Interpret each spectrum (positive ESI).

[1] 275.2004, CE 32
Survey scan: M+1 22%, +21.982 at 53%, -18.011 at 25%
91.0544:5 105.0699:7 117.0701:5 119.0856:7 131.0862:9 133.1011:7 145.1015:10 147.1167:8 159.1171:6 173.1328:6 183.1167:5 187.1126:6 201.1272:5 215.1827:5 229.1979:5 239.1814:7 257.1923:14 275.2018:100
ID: The ion is C18H27O2+. Estimated probability 1.00. It comes off at 10.9 min.
Assigned peaks: 91.0544 C7H7+; 105.0699 C8H9+; 117.0701 C9H9+; 119.0856 C9H11+; 131.0862 C10H11+; 133.1011 C10H13+; 145.1015 C11H13+; 147.1167 C11H15+; 159.1171 C12H15+; 173.1328 C13H17+; 187.1126 C13H15O+ (C5H12O lost); 201.1272 C14H17O+ (C4H10O lost); 275.2018 precursor

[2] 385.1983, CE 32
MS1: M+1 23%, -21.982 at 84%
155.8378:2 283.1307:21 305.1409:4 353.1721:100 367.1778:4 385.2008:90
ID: Tentative composition C21H30NaO5+. A better scan would help confirm this. Estimated probability 0.72. It comes off at 10.9 min.
Assigned peaks: 283.1307 C16H20NaO3+; 353.1721 C20H26NaO4+ (CH4O lost); 385.2008 precursor

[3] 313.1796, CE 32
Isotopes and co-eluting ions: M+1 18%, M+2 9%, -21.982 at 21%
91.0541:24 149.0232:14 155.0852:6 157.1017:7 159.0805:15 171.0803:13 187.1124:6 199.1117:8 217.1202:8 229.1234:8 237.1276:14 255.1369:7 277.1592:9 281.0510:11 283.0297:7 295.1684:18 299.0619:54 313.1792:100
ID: Mass differences fit H2O to 295.1684, 2 H2O to 277.1592. By mass alone: 157.1017 C12H13+, 155.0852 C12H11+, 91.0541 C7H7+. Commonly read as 91.0541 (benzyl or tropylium), though other structures fit. It comes off at 10.9 min.

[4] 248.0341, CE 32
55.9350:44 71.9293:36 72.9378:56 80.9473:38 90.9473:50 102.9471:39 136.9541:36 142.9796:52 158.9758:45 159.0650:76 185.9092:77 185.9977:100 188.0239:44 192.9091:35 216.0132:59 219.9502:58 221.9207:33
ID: Reads as inorganic or metal-containing ion. Estimated probability 0.80. It comes off at 10.9 min.

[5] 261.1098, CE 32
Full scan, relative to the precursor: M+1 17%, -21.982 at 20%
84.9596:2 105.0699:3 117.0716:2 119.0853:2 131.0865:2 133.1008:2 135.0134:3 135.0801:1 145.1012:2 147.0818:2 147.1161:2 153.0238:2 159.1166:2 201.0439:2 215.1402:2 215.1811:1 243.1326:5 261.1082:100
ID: By mass alone: 159.1166 C12H15+, 145.1012 C11H13+, 133.1008 C10H13+, 119.0853 C9H11+, 105.0699 C8H9+. It comes off at 10.9 min.

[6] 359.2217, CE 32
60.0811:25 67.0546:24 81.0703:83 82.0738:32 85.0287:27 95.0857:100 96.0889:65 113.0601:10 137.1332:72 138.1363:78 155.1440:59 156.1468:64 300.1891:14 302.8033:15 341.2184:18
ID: Likely formula C22H30O4 ([M+H]+, ion C22H31O4+). Estimated probability 0.77. The spectrum may be mixed. It comes off at 10.9 min.
Assigned peaks: 67.0546 C5H7+; 81.0703 C6H9+; 85.0287 C4H5O2+; 95.0857 C7H11+; 113.0601 C6H9O2+; 137.1332 C10H17+; 155.1440 C10H19O+

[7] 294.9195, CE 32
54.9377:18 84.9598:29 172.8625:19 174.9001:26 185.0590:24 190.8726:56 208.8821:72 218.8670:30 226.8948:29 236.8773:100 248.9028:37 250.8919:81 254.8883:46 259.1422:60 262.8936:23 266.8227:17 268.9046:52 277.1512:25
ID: Reads as inorganic or metal-containing ion. Estimated probability 0.80. The spectrum may be mixed. It comes off at 10.9 min.

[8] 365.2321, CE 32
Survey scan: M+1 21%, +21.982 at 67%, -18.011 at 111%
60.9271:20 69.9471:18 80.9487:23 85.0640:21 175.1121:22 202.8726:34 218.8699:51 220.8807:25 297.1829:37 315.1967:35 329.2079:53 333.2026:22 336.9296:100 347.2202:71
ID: The ion is C21H33O5+. A better scan would help confirm this. It comes off at 10.9 min.

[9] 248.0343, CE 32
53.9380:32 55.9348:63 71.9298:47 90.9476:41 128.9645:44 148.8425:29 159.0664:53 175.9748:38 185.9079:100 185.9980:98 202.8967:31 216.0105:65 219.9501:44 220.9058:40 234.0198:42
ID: Reads as inorganic or metal-containing ion. Estimated probability 0.80. It comes off at 11.0 min.

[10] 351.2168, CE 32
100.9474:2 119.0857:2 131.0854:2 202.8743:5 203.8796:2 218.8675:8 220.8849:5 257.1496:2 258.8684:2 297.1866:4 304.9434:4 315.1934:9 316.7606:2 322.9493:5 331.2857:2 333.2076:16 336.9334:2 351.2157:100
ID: Likely formula C20H30O5 ([M+H]+, ion C20H31O5+). The spectrum may be mixed. It comes off at 10.9 min.

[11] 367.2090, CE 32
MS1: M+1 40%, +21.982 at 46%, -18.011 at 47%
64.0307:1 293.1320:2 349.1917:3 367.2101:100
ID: Tentative composition C18H32NaO6+. A better scan would help confirm this. It comes off at 10.9 min.

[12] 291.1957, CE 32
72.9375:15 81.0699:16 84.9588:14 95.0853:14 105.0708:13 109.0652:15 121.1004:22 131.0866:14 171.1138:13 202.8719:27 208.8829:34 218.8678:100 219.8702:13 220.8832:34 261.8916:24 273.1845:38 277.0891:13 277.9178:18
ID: Mass differences fit H2O to 273.1845. By mass alone: 109.0652 C7H9O+, 95.0853 C7H11+, 81.0699 C6H9+. The spectrum may be mixed. It comes off at 10.9 min.

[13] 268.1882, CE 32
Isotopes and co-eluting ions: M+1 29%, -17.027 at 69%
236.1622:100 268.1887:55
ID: Tentative composition C13H27NNaO3+. A better scan would help confirm this. Estimated probability 0.82. It comes off at 11.0 min.
Assigned peaks: 236.1622 C12H23NNaO2+ (CH4O lost); 268.1887 precursor

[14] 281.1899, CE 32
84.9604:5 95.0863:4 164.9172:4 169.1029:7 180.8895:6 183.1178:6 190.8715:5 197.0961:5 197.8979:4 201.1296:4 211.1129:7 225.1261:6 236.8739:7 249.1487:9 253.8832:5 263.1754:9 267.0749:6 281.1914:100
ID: The ion is C20H25O+. A better scan would help confirm this. The spectrum may be mixed. It comes off at 10.9 min.

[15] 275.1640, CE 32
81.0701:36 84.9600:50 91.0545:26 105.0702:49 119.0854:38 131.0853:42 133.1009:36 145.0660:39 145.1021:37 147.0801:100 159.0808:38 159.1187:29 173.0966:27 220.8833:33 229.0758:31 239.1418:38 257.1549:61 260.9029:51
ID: By mass alone: 133.1009 C10H13+, 131.0853 C10H11+, 119.0854 C9H11+, 105.0702 C8H9+, 91.0545 C7H7+, 81.0701 C6H9+. Commonly read as 91.0545 (benzyl or tropylium), though other structures fit. The spectrum may be mixed. It comes off at 10.9 min.

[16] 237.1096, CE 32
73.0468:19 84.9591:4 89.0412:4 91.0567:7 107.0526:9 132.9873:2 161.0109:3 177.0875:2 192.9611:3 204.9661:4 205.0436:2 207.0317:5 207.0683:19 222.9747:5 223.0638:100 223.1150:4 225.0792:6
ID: Reads as siloxane background ion. Estimated probability 0.95. The spectrum may be mixed. It comes off at 10.9 min.

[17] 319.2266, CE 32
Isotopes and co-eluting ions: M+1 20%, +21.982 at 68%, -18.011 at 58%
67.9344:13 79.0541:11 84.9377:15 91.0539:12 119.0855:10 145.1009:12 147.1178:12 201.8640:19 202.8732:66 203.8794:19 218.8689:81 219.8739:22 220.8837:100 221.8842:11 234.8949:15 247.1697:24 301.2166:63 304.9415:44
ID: Mass differences fit H2O to 301.2166. By mass alone: 145.1009 C11H13+, 119.0855 C9H11+, 91.0539 C7H7+, 79.0541 C6H7+. It comes off at 10.9 min.

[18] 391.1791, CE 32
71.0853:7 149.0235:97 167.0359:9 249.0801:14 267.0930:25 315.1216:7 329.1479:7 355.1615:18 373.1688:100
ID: Mass differences fit H2O to 373.1688. By mass alone: 71.0853 C5H11+. Ranked ion formulas (unconfirmed): C19H24FN4O4+ 0.22. The spectrum may be mixed. It comes off at 10.9 min.

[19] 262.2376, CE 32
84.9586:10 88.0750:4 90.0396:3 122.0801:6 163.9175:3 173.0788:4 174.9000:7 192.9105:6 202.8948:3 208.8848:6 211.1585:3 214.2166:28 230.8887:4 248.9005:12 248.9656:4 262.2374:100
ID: Tentative composition C14H32NO3+. The spectrum may be mixed. It comes off at 11.0 min.

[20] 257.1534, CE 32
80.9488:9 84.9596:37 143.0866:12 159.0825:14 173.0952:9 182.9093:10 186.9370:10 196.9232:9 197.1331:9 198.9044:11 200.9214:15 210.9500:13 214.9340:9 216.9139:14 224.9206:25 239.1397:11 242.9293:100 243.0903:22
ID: The ion is C17H21O2+. A better scan would help confirm this. Some main peaks are unassigned, so the spectrum may be mixed. The spectrum may be mixed. It comes off at 10.9 min.

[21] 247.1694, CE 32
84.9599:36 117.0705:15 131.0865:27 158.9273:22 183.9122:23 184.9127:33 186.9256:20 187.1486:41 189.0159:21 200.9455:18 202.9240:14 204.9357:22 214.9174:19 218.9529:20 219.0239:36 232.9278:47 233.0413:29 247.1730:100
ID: Mass differences fit C2H4O2 to 187.1486. By mass alone: 117.0705 C9H9+. The spectrum may be mixed. It comes off at 10.9 min.

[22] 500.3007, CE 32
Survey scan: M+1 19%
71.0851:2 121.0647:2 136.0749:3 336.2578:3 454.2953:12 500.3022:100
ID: Tentative composition C29H42NO6+. Estimated probability 0.71. It comes off at 10.9 min.
Assigned peaks: 71.0851 C5H11+; 121.0647 C8H9O+; 136.0749 C8H10NO+; 454.2953 C28H40NO4+ (CH2O2 lost); 500.3022 precursor
Candidates for C29H41NO6 [M+H]+, with the chance of each: SMTP-5, CC(C)=CCCC(C)=CCCC1(C)Oc2c(c(O)cc3c2CN(C(CC(C)C)C(=O)O)C3=O)CC1O: 0.12; SMTP-10L, CCC(C)C(C(=O)O)N1Cc2c(cc(O)c3c2OC(C)(CCC=C(C)CCC=C(C)C)C(O)C3)C1=O: 0.04; not listed: 0.84

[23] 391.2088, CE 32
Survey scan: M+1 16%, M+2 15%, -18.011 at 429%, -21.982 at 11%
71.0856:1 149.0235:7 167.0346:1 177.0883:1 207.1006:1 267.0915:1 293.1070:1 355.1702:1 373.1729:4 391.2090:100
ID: Tentative composition C20H32NaO6+. A better scan would help confirm this. Estimated probability 0.89. It comes off at 10.9 min.
Assigned peaks: 71.0856 C5H11+; 149.0235 C8H5O3+; 167.0346 C8H7O4+; 177.0883 C9H14NaO2+; 391.2090 precursor

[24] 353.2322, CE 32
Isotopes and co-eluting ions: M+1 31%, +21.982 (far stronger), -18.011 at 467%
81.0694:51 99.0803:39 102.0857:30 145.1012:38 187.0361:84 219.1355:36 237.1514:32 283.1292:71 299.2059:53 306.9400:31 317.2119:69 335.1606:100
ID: The ion is C20H33O5+. It comes off at 11.0 min.

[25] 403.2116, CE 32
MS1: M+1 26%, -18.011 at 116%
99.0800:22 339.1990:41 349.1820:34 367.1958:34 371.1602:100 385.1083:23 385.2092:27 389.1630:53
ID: Tentative composition C23H31O6+. A better scan would help confirm this. Some main peaks are unassigned, so the spectrum may be mixed. It comes off at 10.9 min.

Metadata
Organism: Homo sapiens
Acquired on: Thermo Q Exactive HF-X Orbitrap
Material: seminal plasma
Clinical group: normal semen quality
Birth outcome: Live birth
Sample: seminal quality: NSQ
Project: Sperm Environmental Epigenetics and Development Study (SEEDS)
